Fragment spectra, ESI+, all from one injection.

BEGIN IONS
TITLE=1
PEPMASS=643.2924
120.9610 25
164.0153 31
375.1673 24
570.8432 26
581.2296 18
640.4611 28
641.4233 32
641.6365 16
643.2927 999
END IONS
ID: Ion formula C33H50NaO7P2+; adduct and structure open. Another ion of the same compound would help confirm this. Retention time: 659 s.

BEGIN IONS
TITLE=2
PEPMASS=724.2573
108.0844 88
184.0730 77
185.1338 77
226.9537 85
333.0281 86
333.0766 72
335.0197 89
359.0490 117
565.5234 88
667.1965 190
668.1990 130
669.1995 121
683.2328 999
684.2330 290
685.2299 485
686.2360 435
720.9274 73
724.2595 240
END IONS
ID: Precursor loses C4H8 to 668.1990. Candidate ion formulas, none certain: C35H43NNaO14+ 0.09. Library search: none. Retention time: 660 s.

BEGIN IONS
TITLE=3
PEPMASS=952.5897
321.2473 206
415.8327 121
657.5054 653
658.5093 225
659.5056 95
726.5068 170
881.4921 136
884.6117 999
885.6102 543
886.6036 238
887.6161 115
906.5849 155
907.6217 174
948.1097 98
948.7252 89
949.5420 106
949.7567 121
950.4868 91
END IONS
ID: Best ion formula, uncertain: C51H87NO13P+. Retention time: 688 s.

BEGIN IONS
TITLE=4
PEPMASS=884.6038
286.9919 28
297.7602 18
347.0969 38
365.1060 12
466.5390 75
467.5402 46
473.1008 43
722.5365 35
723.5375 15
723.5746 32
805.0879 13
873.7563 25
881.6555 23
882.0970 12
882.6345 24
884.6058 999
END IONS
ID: Best ion formula, uncertain: C46H87NNaO13+. This scan alone may not settle the call. Retention time: 689 s.

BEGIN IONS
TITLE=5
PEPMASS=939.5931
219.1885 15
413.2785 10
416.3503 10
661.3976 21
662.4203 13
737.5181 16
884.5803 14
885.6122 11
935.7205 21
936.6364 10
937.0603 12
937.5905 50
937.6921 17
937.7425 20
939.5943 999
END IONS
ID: Best ion formula, uncertain: C56H84NaO10+. This scan alone may not settle the call. Retention time: 689 s.

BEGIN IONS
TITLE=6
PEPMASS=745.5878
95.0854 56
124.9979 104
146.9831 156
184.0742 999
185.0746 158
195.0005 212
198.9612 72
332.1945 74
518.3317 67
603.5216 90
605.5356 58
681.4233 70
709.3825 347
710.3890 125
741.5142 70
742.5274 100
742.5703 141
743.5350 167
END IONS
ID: Best ion formula, uncertain: C41H82N2O7P+. Retention time: 693 s.
Fragment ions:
95.0854: C7H11+
124.9979: C4HN2O3+
146.9831: C4H4O4P+

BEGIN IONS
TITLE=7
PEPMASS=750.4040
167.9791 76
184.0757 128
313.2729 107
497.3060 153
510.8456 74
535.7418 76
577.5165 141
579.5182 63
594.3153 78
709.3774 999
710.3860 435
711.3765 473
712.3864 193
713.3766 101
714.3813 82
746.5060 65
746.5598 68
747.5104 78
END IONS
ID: Candidate ion formulas, none certain: C46H56NO8+ 0.13. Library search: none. Retention time: 706 s.

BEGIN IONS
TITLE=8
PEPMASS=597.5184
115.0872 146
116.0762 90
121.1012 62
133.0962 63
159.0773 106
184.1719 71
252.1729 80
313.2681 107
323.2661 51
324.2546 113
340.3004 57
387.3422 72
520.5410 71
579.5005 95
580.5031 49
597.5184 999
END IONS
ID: C35H69N2O5+; most likely C35H68N2O5 as [M+H]+. No structure assigned. Class: Carboxylic acids and derivatives. This scan alone may not settle the call. Retention time: 707 s.
Structure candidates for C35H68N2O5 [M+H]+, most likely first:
CCCCCCCCCCCCCCCC(=O)OC(CCCCCCCCCCC)CC(=O)NC(CCCN)C(=O)O (in silico), p=0.15
CCCCCCCCCCCCCCCC(=O)OC(CCCCCC)CCCCCCC(=O)NC(CCCN)C(=O)O, p=0.03
CCCCCCCCCCCCCCCC(=O)NCCCC(NC(=O)CC(O)CCCCCCCCCCC)C(=O)O (in silico), p=0.03
other, p=0.79
Fragment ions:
115.0872: C5H11N2O+
121.1012: C9H13+
133.0962: C5H13N2O2+
159.0773: C6H11N2O3+
184.1719: C11H22NO+
324.2546: C19H34NO3+
597.5184: precursor

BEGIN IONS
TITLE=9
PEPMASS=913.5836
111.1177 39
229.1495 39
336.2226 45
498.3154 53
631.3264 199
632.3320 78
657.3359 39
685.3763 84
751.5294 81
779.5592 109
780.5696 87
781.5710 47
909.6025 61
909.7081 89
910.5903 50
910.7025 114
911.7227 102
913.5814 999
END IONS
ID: Precursor loses C6H10O5 to 751.5294. Formula: undetermined. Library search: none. Retention time: 726 s.

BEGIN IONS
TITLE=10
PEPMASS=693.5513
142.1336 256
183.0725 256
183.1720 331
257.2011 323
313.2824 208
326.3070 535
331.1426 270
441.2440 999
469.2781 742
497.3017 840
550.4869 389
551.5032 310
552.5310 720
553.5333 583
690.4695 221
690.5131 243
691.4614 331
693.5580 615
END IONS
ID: Best ion formula, uncertain: C37H78N2O7P+. This scan alone may not settle the call. Retention time: 740 s.

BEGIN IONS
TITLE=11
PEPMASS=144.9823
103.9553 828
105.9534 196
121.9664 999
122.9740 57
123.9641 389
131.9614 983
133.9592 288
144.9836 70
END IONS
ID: Reads as inorganic or metal-containing ion. Retention time: 748 s.

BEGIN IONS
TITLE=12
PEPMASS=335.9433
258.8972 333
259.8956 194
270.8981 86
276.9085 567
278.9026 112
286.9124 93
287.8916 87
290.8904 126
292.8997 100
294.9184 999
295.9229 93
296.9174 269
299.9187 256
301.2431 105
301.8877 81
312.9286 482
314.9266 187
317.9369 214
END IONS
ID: Reads as inorganic or metal-containing ion. Retention time: 780 s.

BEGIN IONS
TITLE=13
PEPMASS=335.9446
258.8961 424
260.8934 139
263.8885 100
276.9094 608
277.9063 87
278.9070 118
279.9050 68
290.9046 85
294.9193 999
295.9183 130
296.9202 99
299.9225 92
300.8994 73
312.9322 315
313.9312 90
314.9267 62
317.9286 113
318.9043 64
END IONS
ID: Reads as inorganic or metal-containing ion. Retention time: 790 s.

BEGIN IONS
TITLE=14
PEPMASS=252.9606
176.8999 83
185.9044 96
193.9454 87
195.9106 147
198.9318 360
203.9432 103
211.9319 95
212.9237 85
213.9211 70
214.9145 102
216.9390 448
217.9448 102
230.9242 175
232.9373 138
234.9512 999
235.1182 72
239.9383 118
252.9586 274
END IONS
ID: Reads as inorganic or metal-containing ion. This scan alone may not settle the call. Retention time: 795 s.

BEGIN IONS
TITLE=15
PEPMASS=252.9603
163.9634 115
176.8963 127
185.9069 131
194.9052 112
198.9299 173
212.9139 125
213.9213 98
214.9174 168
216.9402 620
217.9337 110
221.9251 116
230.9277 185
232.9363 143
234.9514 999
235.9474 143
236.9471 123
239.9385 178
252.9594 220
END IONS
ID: Reads as inorganic or metal-containing ion. This scan alone may not settle the call. Retention time: 797 s.

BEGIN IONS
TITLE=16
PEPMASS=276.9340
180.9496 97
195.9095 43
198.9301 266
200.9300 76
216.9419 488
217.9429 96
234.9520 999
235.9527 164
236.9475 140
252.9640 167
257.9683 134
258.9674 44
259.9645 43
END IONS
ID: Reads as inorganic or metal-containing ion. Retention time: 799 s.

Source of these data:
Acquired on: maXis
Run details: method: C18 reversed-phase UPLC, maXis Q-TOF, positive ESI; time: day 14 (visit 2); clinical group: chronic periodontitis
Study: Periodontitis
